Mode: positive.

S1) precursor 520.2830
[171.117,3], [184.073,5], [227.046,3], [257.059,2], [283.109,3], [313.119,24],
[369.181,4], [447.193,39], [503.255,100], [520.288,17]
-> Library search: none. Ranked ion formulas (unconfirmed): C28H43NO6P+, score 0.39. Losses from the precursor: NH3 to 503.255. RT = 1.9 min

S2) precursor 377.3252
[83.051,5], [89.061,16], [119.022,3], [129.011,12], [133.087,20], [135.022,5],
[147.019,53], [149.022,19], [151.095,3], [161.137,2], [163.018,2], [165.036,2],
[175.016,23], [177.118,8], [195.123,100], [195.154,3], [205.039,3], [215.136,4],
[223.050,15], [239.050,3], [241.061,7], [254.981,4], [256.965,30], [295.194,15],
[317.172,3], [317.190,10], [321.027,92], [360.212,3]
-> [M+H]+ of C21H44O5; a weak lead is 2-[2-[2-(2-tridecoxyethoxy)ethoxy]ethoxy]ethanol, CCCCCCCCCCCCCOCCOCCOCCOCCO or something close to it. RT = 2.1 min

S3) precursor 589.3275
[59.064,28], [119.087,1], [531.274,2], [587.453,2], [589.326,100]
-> Tentative composition C35H45N2O6+. Another ion of the same compound would help confirm this. RT = 2.2 min

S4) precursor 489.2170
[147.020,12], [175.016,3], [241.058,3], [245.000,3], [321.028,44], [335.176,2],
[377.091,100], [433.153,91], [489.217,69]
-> Tentative composition C23H39O7P2+. Another ion of the same compound would help confirm this. (p = 0.79). RT = 2.0 min.
Peak formulas, by exact mass: m/z 147.020 C5H8O3P+ | m/z 321.028 C11H15O7P2+ (loss of C12H24) | m/z 377.091 C15H23O7P2+ (loss of C8H16) | m/z 433.153 C19H31O7P2+ (loss of C4H8) | m/z 489.217 C23H39O7P2+ precursor

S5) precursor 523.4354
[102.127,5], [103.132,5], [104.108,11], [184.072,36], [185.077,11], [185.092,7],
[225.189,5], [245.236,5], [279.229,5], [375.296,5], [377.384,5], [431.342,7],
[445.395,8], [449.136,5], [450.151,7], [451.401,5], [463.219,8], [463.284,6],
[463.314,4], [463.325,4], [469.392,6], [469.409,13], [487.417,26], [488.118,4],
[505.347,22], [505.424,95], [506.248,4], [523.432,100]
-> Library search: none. No formula scored well. Losses from the precursor: H2O to 505.424. Small ions: 104.108 C5H14NO+. RT = 2.1 min

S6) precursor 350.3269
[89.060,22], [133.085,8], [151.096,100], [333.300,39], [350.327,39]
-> [M+NH4]+ of C19H40O4; a weak lead is 2-[2-(2-tridecoxyethoxy)ethoxy]ethanol, CCCCCCCCCCCCCOCCOCCOCCO or something close to it. Likely class: Organooxygen compounds. (p = 0.51). RT = 2.2 min.
Peak formulas, by exact mass: m/z 151.096 C6H15O4+ (loss of C13H29N) | m/z 333.300 C19H41O4+ (loss of NH3) | m/z 350.327 C19H44NO4+ precursor
Chance of each structure for C19H40O4 [M+NH4]+: 2-[2-(2-tridecoxyethoxy)ethoxy]ethanol, CCCCCCCCCCCCCOCCOCCOCCO 51% | not listed 49%

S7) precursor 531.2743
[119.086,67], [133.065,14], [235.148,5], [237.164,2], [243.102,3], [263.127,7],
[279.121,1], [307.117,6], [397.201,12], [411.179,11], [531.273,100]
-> Tentative composition C33H39O6+. Another ion of the same compound would help confirm this. (p = 0.88). RT = 2.1 min.
Peak formulas, by exact mass: m/z 119.086 C9H11+ | m/z 133.065 C9H9O+ | m/z 235.148 C18H19+ | m/z 243.102 C15H15O3+ | m/z 263.127 C15H19O4+ | m/z 307.117 C16H19O6+ | m/z 397.201 C24H29O5+ (loss of C9H10O) | m/z 411.179 C24H27O6+ (loss of C9H12) | m/z 531.273 C33H39O6+ precursor

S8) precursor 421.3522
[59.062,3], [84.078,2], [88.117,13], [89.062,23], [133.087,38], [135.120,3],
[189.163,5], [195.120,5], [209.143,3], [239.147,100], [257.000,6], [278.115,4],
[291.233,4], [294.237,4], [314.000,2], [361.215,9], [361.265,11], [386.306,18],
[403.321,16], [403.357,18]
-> Tentative composition C23H49O6+. A better scan would help confirm this. RT = 2.1 min

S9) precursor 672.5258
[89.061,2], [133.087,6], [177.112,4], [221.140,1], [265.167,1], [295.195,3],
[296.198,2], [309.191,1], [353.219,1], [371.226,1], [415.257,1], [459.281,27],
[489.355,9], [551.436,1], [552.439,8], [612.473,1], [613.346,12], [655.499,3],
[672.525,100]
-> C34H74NO11+; most likely C34H70O11 as [M+NH4]+. No structure assigned. (p = 0.86). RT = 2.2 min.
Peak formulas, by exact mass: m/z 133.087 C6H13O3+ | m/z 177.112 C8H17O4+ | m/z 221.140 C10H21O5+ | m/z 459.281 C20H43O11+ | m/z 552.439 C33H60O6+• | m/z 655.499 C34H71O11+ (loss of NH3) | m/z 672.525 C34H74NO11+ precursor
Chance of each structure for C34H70O11 [M+NH4]+: CCCCCCCCCCCCCCOCCOCCOCCOCCOCCOCCOCCOCCOCCOCCO 35% | CCCCCCCCCCCCC(C)OCCOCCOCCOCCOCCOCCOCCOCCOCCOCCO (in silico) 5% | not listed 60%

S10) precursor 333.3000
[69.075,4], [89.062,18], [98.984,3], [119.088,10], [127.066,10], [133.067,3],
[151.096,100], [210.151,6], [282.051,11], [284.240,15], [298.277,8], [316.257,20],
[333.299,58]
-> C19H41O4+; most likely C19H40O4 as [M+H]+. No structure assigned. A better scan would help confirm this. (p = 0.91). RT = 2.2 min.
Peak formulas, by exact mass: m/z 151.096 C6H15O4+ (loss of C13H26) | m/z 333.299 C19H41O4+ precursor
Chance of each structure for C19H40O4 [M+H]+: 2-[2-(2-tridecoxyethoxy)ethoxy]ethanol, CCCCCCCCCCCCCOCCOCCOCCO 43% | 2-[2-[2-(11-methyldodecoxy)ethoxy]ethoxy]ethanol, CC(C)CCCCCCCCCCOCCOCCOCCO 3% | 2-[2-(2-tridecan-2-yloxyethoxy)ethoxy]ethanol, CCCCCCCCCCCC(C)OCCOCCOCCO 3% | not listed 51%

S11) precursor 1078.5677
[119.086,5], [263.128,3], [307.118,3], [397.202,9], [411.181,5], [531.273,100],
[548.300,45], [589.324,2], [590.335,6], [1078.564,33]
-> Tentative composition C66H80NO12+. Another ion of the same compound would help confirm this. Much of the strong signal is not assigned to this ion. RT = 2.0 min

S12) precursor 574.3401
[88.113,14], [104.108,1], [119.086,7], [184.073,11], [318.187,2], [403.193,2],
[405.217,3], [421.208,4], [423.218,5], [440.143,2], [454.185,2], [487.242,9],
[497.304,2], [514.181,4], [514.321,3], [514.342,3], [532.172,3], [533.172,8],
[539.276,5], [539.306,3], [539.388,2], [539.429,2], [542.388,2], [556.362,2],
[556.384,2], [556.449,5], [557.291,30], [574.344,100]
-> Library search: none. No formula scored well. Losses from the precursor: C2H4O2 to 514.321. Small ions: 119.086 C9H11+. RT = 2.1 min

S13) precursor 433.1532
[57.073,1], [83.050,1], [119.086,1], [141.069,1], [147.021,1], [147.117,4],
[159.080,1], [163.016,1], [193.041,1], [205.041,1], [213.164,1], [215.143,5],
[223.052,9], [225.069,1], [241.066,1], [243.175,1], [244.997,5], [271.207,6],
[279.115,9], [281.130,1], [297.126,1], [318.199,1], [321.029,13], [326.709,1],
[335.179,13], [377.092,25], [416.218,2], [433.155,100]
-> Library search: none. No formula scored well. Losses from the precursor: C4H8 to 377.092. Small ions: 147.117 C11H15+. RT = 2.0 min

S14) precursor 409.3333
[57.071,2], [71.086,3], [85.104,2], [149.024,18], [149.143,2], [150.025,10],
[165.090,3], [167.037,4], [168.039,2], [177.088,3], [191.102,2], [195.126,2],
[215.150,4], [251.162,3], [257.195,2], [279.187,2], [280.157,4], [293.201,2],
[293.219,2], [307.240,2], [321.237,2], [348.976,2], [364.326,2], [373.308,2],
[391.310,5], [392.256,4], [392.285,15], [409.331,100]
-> Tentative composition C25H45O4+. A better scan would help confirm this. RT = 2.0 min

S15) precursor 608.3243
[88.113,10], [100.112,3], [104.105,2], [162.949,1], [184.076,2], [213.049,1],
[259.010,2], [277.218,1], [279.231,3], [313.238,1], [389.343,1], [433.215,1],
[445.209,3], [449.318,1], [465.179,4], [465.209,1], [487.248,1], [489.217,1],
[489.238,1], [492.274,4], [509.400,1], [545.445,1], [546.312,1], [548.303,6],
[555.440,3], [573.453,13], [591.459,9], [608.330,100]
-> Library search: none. No formula scored well. Losses from the precursor: C2H4O2 to 548.303. Small ions: 100.112 C6H14N+, 88.113 C5H14N+. RT = 2.0 min

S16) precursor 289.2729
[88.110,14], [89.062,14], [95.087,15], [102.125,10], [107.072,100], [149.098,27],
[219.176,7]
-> Tentative composition C17H37O3+. A better scan would help confirm this. RT = 2.3 min

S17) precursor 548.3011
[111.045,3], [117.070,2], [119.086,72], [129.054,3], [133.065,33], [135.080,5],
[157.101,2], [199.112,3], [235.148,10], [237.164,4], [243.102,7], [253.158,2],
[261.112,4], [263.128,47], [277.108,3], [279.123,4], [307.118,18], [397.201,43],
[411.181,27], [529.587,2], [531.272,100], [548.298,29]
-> C33H42NO6+; most likely C33H38O6 as [M+NH4]+. No structure assigned. (p = 0.88). RT = 2.1 min.
Peak formulas, by exact mass: m/z 119.086 C9H11+ | m/z 133.065 C9H9O+ | m/z 135.080 C9H11O+ | m/z 235.148 C18H19+ | m/z 237.164 C18H21+ | m/z 243.102 C15H15O3+ | m/z 263.128 C15H19O4+ | m/z 307.118 C16H19O6+ | m/z 397.201 C24H29O5+ (loss of C9H13NO) | m/z 411.181 C24H27O6+ (loss of C9H15N) | m/z 531.272 C33H39O6+ (loss of NH3) | m/z 548.298 C33H42NO6+ precursor

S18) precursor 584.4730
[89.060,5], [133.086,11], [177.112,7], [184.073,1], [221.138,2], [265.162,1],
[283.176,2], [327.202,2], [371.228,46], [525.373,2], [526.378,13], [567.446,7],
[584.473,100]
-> [M+NH4]+ of C30H62O9; a weak lead is CCCCCCCCCCCCCCOCCOCCOCCOCCOCCOCCOCCOCCO or something close to it. Likely class: Organooxygen compounds. (p = 0.51). RT = 2.3 min.
Peak formulas, by exact mass: m/z 89.060 C4H9O2+ | m/z 133.086 C6H13O3+ | m/z 177.112 C8H17O4+ | m/z 221.138 C10H21O5+ | m/z 327.202 C14H31O8+ | m/z 371.228 C16H35O9+ | m/z 567.446 C30H63O9+ (loss of NH3) | m/z 584.473 C30H66NO9+ precursor
Chance of each structure for C30H62O9 [M+NH4]+: CCCCCCCCCCCCCCOCCOCCOCCOCCOCCOCCOCCOCCO 39% | CCCCCCCCCCCCC(C)OCCOCCOCCOCCOCCOCCOCCOCCO (in silico) 5% | not listed 56%

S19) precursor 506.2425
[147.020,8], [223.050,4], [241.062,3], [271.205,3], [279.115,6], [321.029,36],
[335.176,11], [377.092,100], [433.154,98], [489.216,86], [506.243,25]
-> C23H42NO7P2+; most likely C23H38O7P2 as [M+NH4]+. No structure assigned. (p = 0.81). RT = 2.0 min.
Peak formulas, by exact mass: m/z 147.020 C5H8O3P+ | m/z 223.050 C4H17O6P2+ | m/z 279.115 C15H20O3P+ | m/z 321.029 C11H15O7P2+ (loss of C12H27N) | m/z 377.092 C15H23O7P2+ (loss of C8H19N) | m/z 433.154 C19H31O7P2+ (loss of C4H11N) | m/z 489.216 C23H39O7P2+ (loss of NH3) | m/z 506.243 C23H42NO7P2+ precursor
Chance of each structure for C23H38O7P2 [M+NH4]+: CC(C)(C)c1cc(C(C)(C)C)c(OP2OCC3(CO2)COP(=O)(O)OC3)c(C(C)(C)C)c1 (in silico) 18% | not listed 82%

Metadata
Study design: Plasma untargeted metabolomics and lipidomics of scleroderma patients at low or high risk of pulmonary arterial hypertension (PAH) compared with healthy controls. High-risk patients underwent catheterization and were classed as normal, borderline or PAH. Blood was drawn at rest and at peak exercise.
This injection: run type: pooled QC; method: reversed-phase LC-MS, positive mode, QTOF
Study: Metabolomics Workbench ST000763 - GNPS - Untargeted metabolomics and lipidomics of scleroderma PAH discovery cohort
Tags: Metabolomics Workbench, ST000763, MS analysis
